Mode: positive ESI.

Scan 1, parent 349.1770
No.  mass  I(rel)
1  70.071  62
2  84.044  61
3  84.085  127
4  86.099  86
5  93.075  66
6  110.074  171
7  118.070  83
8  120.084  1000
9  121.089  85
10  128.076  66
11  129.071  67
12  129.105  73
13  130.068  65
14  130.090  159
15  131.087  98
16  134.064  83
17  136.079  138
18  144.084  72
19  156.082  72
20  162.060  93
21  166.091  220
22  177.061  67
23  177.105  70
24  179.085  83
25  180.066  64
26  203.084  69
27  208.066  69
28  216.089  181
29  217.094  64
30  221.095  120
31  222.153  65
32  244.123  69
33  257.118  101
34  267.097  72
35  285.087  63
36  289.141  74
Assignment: Ion formula probably C18H25N2O5+. This scan alone may not settle the call. Some main peaks are unassigned, so the spectrum may be mixed. Elutes at 169 s.

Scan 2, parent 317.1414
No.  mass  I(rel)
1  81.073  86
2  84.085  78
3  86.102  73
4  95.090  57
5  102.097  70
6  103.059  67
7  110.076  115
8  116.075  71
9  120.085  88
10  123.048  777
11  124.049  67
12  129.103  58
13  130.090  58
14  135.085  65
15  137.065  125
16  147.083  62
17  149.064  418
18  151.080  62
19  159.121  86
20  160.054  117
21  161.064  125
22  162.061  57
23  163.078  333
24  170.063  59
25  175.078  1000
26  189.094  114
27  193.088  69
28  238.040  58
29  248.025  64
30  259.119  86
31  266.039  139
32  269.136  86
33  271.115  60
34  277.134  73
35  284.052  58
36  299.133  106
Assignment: Ion formula probably C18H21O5+. This scan alone may not settle the call. Some main peaks are unassigned, so the spectrum may be mixed. Elutes at 189 s.

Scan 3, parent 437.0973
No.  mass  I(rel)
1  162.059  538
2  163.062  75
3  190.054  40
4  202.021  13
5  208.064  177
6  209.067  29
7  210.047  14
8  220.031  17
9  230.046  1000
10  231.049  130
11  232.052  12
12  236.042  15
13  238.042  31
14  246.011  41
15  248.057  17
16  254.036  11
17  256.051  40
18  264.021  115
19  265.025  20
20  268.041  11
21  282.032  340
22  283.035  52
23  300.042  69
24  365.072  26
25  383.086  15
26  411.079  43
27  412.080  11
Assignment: Ion formula probably C20H18N2NaO8+. (p = 0.87). Elutes at 162 s.
Peaks: 230.046 = C12H8NO4+

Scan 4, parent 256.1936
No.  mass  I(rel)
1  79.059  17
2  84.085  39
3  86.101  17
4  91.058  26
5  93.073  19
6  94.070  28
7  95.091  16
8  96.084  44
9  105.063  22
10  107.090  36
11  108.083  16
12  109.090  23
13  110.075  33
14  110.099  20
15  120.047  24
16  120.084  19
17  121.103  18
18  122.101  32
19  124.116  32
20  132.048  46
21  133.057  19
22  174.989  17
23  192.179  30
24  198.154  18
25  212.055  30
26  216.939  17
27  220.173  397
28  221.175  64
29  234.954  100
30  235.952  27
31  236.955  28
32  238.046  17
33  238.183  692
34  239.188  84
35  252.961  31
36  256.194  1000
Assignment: C14H26NO3+; most likely C14H25NO3 as [M+H]+. No structure assigned. This scan alone may not settle the call. (p = 0.86). Elutes at 178 s.
Peaks: 256.194 = C14H26NO3+ (precursor); 238.183 = C14H24NO2+; 220.173 = C14H22NO+

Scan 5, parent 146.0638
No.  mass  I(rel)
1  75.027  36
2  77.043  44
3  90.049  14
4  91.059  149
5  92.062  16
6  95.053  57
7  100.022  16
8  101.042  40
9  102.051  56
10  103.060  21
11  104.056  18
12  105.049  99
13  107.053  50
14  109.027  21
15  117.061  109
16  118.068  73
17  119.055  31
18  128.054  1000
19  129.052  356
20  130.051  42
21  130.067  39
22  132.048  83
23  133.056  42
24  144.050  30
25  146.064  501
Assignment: C6H12NOS+; most likely C6H11NOS as [M+H]+. No structure assigned. This scan alone may not settle the call. (p = 0.82). Elutes at 185 s.
Peaks: 146.064 = C6H12NOS+ (precursor); 132.048 = C5H10NOS+; 128.054 = C6H10NS+; 107.053 = C4H11OS+; 101.042 = C5H9S+; 91.059 = C4H11S+; 77.043 = C3H9S+

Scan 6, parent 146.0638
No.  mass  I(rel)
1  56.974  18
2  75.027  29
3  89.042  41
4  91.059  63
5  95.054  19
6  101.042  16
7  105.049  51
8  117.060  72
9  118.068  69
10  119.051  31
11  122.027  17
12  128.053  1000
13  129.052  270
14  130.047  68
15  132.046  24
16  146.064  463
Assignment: C6H12NOS+; most likely C6H11NOS as [M+H]+. No structure assigned. This scan alone may not settle the call. (p = 0.81). Elutes at 182 s.
Peaks: 146.064 = C6H12NOS+ (precursor); 128.053 = C6H10NS+; 91.059 = C4H11S+; 89.042 = C4H9S+

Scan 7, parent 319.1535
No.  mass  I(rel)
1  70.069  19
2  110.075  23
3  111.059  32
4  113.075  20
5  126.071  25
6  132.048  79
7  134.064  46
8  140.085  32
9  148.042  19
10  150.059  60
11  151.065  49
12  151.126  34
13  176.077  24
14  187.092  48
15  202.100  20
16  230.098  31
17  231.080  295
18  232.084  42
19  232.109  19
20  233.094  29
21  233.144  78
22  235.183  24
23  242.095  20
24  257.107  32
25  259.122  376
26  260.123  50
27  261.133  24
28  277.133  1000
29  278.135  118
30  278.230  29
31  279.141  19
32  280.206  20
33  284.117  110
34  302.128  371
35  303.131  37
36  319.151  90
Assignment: Ion formula probably C14H19N6O3+. This scan alone may not settle the call. (p = 0.75). Elutes at 173 s.
Peaks: 319.151 = C14H19N6O3+ (precursor); 302.128 = C14H16N5O3+; 284.117 = C14H14N5O2+; 277.133 = C13H17N4O3+; 259.122 = C13H15N4O2+

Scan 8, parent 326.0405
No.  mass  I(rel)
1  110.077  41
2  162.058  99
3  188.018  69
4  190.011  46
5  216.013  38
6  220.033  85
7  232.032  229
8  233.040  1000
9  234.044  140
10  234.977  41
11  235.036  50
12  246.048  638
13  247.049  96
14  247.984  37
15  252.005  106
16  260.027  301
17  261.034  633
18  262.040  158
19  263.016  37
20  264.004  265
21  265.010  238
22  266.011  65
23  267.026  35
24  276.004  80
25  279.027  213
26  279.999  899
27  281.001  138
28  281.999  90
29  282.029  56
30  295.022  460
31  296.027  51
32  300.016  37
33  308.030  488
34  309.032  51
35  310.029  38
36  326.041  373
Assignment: Likely Urothion, CSc1c(C(O)CO)sc2nc3nc(N)[nH]c(=O)c3nc12 (C11H11N5O3S2, [M+H]+). (p = 0.80). Elutes at 165 s.
Possible structures for C11H11N5O3S2 [M+H]+ (probability): Urothion, CSc1c(C(O)CO)sc2nc3nc(N)[nH]c(=O)c3nc12: 0.80; other: 0.20
Peaks: 326.041 = C11H12N5O3S2+ (precursor); 308.030 = C11H10N5O2S2+; 295.022 = C10H9N5O2S2+•; 279.027 = C10H9N5OS2+•; 276.004 = C10H6N5OS2+; 261.034 = C10H7N5O2S+•; 252.005 = C10H8N2O2S2+•; 190.011 = C5H8N3OS2+

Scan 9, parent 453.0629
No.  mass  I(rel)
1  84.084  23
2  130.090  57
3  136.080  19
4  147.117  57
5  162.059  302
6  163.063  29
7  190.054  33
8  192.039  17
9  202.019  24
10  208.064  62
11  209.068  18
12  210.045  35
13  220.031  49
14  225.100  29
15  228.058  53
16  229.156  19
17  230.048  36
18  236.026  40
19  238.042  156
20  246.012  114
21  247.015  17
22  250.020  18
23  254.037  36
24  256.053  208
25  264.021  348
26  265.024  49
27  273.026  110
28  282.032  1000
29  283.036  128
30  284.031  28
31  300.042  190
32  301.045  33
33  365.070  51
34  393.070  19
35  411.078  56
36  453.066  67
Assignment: Formula candidates: C18H17N2O10S+, score 0.25. Elutes at 162 s.

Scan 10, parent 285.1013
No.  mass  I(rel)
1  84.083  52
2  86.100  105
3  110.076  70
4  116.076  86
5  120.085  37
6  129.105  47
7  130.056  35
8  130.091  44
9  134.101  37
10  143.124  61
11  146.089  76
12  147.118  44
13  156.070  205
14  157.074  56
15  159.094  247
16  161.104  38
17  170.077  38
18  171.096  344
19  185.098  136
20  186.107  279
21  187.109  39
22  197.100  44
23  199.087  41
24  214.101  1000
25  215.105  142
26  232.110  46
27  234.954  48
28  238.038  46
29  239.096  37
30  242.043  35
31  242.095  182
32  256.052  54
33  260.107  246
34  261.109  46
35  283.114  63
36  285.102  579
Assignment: Formula candidates: C12H18N2O4P+, score 0.25; C13H18ClN2O3+, score 0.09. Mass differences fit HNCO to 242.095. Elutes at 173 s.

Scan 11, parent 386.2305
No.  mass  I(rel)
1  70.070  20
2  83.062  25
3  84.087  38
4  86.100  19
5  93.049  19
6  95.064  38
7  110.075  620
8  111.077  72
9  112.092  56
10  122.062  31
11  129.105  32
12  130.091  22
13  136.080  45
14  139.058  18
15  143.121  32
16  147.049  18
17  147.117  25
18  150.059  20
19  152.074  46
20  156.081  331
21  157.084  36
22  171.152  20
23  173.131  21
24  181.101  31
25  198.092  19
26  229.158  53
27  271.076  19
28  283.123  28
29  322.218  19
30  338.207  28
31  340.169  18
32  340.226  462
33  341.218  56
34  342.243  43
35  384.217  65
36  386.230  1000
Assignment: Ion formula probably C18H32N3O6+. This scan alone may not settle the call. (p = 0.72). Elutes at 168 s.
Peaks: 386.230 = C18H32N3O6+ (precursor); 342.243 = C17H32N3O4+; 340.226 = C17H30N3O4+; 338.207 = C17H28N3O4+; 181.101 = C14H13+; 156.081 = C11H10N+; 147.117 = C11H15+

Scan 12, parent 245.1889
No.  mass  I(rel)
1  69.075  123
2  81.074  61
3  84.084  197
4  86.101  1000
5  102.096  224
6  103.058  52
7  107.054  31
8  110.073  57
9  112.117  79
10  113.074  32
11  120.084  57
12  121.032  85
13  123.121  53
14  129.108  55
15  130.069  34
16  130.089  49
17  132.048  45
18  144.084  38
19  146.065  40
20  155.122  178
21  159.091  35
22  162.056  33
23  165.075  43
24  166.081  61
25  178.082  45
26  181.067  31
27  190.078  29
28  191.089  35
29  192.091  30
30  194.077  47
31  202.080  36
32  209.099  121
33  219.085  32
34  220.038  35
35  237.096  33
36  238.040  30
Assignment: Ion formula probably C12H25N2O3+. This scan alone may not settle the call. Some main peaks are unassigned, so the spectrum may be mixed. Elutes at 179 s.

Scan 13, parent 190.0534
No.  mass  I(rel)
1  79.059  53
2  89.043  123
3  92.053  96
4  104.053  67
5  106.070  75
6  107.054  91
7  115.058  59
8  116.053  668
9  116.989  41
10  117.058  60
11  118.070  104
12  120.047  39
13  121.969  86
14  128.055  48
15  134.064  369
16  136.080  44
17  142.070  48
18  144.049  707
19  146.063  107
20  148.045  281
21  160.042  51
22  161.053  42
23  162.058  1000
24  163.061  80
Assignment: Reads as metal adduct ion. (p = 0.68). Elutes at 163 s.

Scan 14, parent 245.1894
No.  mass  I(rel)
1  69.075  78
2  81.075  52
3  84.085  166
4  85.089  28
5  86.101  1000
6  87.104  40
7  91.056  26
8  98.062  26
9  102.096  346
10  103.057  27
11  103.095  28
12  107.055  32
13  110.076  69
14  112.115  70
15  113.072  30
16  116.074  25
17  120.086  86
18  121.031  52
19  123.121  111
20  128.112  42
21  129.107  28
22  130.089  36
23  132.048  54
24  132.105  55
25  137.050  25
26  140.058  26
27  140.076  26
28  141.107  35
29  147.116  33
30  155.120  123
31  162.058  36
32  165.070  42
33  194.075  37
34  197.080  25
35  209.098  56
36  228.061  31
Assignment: Ion formula probably C12H25N2O3+. This scan alone may not settle the call. Some main peaks are unassigned, so the spectrum may be mixed. Elutes at 178 s.

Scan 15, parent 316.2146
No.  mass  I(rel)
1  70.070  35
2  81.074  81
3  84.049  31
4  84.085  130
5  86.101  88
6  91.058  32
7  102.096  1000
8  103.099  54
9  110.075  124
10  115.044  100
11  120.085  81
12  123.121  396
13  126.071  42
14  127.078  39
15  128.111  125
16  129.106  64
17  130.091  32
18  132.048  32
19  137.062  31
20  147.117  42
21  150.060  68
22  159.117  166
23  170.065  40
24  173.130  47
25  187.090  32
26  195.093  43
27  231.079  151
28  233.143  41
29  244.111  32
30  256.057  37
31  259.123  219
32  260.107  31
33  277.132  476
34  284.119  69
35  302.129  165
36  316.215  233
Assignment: Ion formula probably C16H30NO5+. This scan alone may not settle the call. Some main peaks are unassigned, so the spectrum may be mixed. Elutes at 176 s.

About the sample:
Organism or sample type: Mus musculus
Mass spectrometer: impact
Treatment: Trypanosoma cruzi infection (CL+Luc)
Health: Chagas disease (infected)
Method: LC-MS C18 positive ESI, maXis Impact
Extract: 50% methanol
Material: feces
Infection phase: post
Time: day 21 post-infection
Latitude and longitude as deposited: 32.84 N, 117.26 W
Tags: Chagas, fecal, Trypanosoma cruzi
